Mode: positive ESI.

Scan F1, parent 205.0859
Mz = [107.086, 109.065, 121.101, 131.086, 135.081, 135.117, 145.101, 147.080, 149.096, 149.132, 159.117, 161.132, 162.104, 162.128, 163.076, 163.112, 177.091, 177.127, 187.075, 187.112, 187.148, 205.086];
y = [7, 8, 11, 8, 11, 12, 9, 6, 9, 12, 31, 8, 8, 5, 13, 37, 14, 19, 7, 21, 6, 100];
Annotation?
Best ion formula, uncertain: C12H13O3+. A better scan would help confirm this. Elutes at 14.5 min.

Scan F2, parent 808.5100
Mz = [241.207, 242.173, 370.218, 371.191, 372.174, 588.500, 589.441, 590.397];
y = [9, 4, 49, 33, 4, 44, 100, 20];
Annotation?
Best ion formula, uncertain: C44H75NO10P+. A better scan would help confirm this. Elutes at 14.7 min.

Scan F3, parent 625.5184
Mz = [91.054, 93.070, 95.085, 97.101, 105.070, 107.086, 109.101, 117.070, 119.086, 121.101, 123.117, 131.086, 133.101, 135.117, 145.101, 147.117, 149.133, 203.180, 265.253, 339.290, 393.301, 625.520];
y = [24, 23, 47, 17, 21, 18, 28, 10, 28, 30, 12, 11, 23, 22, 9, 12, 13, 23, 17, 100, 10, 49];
annotation = ["C7H7+", "C7H9+", "C7H11+", "C7H13+", "C8H9+", "C8H11+", "C8H13+", "C9H9+", "C9H11+", "C9H13+", "C9H15+", "C10H11+", "C10H13+", "C10H15+", "C11H13+", "C11H15+", "C11H17+", "C15H23+", "C18H33O+", "C21H39O3+", "C24H41O4+", "C41H69O4+ precursor"]
What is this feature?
Best ion formula, uncertain: C41H69O4+. Elutes at 15.3 min.

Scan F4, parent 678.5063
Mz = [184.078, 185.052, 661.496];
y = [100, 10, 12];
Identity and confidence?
Ion formula C36H73NO8P+; adduct and structure open. Some main peaks are unassigned, so the spectrum may be mixed. Elutes at 16.3 min.

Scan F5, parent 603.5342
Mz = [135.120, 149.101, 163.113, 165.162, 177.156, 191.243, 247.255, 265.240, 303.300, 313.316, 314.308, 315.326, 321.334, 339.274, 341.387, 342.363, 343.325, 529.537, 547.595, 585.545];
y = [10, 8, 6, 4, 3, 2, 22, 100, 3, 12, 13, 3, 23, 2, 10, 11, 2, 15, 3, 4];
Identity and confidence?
Best ion formula, uncertain: C39H71O4+. Some main peaks are unassigned, so the spectrum may be mixed. Elutes at 17.2 min.

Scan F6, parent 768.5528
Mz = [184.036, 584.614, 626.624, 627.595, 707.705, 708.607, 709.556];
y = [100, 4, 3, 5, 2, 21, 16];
annotation = ["C8H8O5+•", "C41H78N+", "", "", "", "", "C42H78O6P+ loss of CHNO2"]
What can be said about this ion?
Best ion formula, uncertain: C43H79NO8P+. A better scan would help confirm this. Estimated probability 0.71. Elutes at 18.0 min.

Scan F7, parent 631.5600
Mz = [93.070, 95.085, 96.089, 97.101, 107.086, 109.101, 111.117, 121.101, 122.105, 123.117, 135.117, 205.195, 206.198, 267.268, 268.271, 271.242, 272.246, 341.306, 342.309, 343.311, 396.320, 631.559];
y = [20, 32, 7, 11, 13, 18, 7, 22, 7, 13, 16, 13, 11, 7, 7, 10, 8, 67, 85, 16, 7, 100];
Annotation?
Small ions: 135.117 C10H15+, 123.117 C9H15+, 121.101 C9H13+, 111.117 C8H15+, 109.101 C8H13+, 107.086 C8H11+, 97.101 C7H13+, 95.085 C7H11+, 93.070 C7H9+. No formula scored well. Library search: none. Elutes at 18.8 min.

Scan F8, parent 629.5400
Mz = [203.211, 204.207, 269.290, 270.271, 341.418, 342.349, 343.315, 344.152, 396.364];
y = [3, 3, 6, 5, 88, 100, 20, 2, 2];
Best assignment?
Best ion formula, uncertain: C41H71O4+. The selected precursor is its M+2 isotope peak. Elutes at 21.3 min.

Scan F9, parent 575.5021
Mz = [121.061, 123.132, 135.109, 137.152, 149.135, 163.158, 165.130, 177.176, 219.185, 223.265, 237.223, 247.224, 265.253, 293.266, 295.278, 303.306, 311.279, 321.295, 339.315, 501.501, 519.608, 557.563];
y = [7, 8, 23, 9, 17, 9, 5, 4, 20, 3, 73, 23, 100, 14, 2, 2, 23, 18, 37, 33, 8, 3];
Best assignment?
Best ion formula, uncertain: C37H67O4+. Elutes at 22.3 min.

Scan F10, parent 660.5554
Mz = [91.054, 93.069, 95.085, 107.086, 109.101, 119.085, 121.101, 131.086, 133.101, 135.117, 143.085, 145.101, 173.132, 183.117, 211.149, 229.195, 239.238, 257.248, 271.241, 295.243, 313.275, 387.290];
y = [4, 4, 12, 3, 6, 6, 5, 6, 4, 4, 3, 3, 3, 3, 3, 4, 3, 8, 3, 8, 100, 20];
annotation = ["C7H7+", "", "C7H11+", "", "C8H13+", "C9H11+", "C9H13+", "C10H11+", "C10H13+", "", "", "", "", "", "", "C17H25+", "", "C16H33O2+", "", "C22H31+", "C19H37O3+", "C25H39O3+"]
What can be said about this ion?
Best ion formula, uncertain: C41H74NO5+. Elutes at 22.8 min.

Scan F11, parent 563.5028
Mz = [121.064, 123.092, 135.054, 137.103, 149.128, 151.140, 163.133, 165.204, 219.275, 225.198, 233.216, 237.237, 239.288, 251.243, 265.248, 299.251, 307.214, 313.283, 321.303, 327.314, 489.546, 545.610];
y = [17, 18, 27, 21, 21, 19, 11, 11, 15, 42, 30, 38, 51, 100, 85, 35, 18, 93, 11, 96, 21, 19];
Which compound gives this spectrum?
Best ion formula, uncertain: C36H67O4+. Some main peaks are unassigned, so the spectrum may be mixed. Elutes at 22.9 min.

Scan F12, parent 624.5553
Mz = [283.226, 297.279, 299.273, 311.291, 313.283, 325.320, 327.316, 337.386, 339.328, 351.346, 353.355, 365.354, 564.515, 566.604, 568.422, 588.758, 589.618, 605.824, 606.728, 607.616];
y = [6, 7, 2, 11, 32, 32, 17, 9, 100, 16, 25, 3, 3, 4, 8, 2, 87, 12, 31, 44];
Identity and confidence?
Best ion formula, uncertain: C38H74NO5+. Some main peaks are unassigned, so the spectrum may be mixed. Elutes at 23.1 min.

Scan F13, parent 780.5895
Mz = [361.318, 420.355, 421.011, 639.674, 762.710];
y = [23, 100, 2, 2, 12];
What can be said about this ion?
Ion formula C45H83NO7P+; adduct and structure open. A better scan would help confirm this. Elutes at 23.2 min.

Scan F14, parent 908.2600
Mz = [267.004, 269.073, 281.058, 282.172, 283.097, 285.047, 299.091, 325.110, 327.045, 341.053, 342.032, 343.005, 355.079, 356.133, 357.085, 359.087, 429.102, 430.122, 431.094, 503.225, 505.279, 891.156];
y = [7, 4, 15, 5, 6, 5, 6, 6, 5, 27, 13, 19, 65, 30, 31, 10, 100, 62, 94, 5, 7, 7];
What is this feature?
Likely siloxane background ion. A better scan would help confirm this. Estimated probability 0.93. Elutes at 24.3 min.

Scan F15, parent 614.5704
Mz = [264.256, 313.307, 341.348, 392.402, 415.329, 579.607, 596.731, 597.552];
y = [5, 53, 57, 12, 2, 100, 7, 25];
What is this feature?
Best ion formula, uncertain: C37H76NO5+. A better scan would help confirm this. Elutes at 24.3 min.

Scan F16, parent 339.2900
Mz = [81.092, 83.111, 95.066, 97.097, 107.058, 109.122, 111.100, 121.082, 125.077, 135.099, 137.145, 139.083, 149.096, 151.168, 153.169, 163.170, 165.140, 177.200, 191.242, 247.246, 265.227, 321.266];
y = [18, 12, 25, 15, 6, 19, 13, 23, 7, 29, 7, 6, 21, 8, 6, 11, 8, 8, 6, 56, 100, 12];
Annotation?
Best ion formula, uncertain: C21H39O3+. A better scan would help confirm this. Some main peaks are unassigned, so the spectrum may be mixed. Elutes at 24.4 min.

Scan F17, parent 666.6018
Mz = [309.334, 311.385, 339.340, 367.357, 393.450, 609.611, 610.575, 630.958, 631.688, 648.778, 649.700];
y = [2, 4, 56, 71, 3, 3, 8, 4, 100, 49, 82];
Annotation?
Ion formula C41H80NO5+; adduct and structure open. A better scan would help confirm this. Some main peaks are unassigned, so the spectrum may be mixed. Elutes at 24.4 min.

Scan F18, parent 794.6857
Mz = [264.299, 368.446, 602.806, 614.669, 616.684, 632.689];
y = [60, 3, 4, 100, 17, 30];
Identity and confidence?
Ion formula C48H92NO7+; adduct and structure open. A better scan would help confirm this. Elutes at 24.5 min.

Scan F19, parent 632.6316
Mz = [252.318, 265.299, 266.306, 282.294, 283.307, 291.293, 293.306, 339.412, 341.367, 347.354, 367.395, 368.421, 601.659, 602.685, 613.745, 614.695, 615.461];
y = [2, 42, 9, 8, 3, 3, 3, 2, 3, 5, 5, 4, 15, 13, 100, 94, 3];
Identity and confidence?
Ion formula C42H82NO2+; adduct and structure open. A better scan would help confirm this. Some main peaks are unassigned, so the spectrum may be mixed. Elutes at 24.6 min.

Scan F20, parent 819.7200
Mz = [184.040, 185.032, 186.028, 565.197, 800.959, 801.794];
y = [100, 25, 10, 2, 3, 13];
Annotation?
Best ion formula, uncertain: C47H98N2O6P+. The selected precursor is its M+2 isotope peak. Elutes at 24.7 min.

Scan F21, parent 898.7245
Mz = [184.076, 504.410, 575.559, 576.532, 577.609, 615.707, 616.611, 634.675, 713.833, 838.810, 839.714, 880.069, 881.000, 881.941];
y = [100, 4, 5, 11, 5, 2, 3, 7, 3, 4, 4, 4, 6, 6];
annotation = ["C12H10NO+", "", "", "", "", "", "", "", "", "", "", "", "", ""]
Identity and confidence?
Probably PC 44:2, C52H100NO8P, as [M+H]+. Estimated probability 0.76. Elutes at 25.1 min.

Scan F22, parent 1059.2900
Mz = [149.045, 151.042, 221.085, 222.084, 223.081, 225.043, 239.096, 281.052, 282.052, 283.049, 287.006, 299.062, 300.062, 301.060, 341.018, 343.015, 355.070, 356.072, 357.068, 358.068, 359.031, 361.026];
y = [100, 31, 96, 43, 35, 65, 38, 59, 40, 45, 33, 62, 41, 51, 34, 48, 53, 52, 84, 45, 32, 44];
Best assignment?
No formula scored well. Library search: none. Elutes at 25.2 min.

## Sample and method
Sample origin: Homo sapiens
Mass spectrometer: LTQ Orbitrap Velos
Preparation in this study: Lipids extracted from cell monolayers by chloroform/methanol (MPLEx); lipid phase analysed by LC-MS/MS on an LTQ Orbitrap Velos, positive mode.
Material: hepatocarcinoma cell line cells
Time: 72 h
Treatment: Ebola virus infection
Extract: chloroform/methanol lipid phase (MPLEx)
Method: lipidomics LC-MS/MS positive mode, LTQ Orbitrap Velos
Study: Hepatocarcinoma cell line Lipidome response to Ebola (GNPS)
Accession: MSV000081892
